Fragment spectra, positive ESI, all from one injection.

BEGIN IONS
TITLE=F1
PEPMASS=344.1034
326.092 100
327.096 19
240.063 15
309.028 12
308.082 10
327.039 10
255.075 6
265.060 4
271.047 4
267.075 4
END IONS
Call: Reads as metal adduct ion. It comes off at 4.0 min.

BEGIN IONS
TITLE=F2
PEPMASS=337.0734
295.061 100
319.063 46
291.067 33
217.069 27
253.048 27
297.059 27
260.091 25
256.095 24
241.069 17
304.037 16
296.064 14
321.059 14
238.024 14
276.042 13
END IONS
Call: Neutral losses: H2O to 319.063, CH2O2 to 291.067. Formula: undetermined. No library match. It comes off at 4.1 min.

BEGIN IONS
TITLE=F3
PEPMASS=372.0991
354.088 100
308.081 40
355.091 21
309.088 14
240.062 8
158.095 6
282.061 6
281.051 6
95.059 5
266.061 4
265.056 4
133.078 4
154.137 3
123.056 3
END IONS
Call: Neutral losses: H2O to 354.088, CH2O2 + H2O to 308.081. Formula: undetermined. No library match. It comes off at 4.1 min.

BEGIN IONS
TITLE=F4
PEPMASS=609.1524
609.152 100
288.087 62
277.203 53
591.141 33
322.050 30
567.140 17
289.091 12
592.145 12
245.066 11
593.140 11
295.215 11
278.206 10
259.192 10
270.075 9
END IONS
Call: Neutral losses: H2O to 591.141, C2H2O to 567.140. Formula: undetermined. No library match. It comes off at 4.6 min.

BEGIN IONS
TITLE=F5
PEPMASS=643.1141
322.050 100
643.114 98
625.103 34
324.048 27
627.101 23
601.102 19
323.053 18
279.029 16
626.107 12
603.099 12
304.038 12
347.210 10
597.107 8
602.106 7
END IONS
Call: Neutral losses: H2O to 625.103, C2H2O to 601.102. Candidate ion formulas, none certain: C21H27N2O21+, score 0.15. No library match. It comes off at 4.9 min.

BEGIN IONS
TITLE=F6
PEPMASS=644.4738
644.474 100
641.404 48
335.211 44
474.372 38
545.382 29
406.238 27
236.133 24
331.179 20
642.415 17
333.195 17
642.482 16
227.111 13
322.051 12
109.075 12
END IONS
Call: Formula: undetermined. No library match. It comes off at 5.7 min.

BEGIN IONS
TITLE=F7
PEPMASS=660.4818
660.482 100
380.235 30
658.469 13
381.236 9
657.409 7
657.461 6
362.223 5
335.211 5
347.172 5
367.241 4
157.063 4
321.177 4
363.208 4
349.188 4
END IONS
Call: Formula: undetermined. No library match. It comes off at 6.0 min.

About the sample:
Sample origin: Cortinarius cinnamomeus
MS platform: impact HD
This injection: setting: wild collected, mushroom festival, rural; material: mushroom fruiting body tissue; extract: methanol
Dataset: Mount Pisgah Mushrooms 2019 Samples
Keywords: Mushrooms, Mount Pisgah
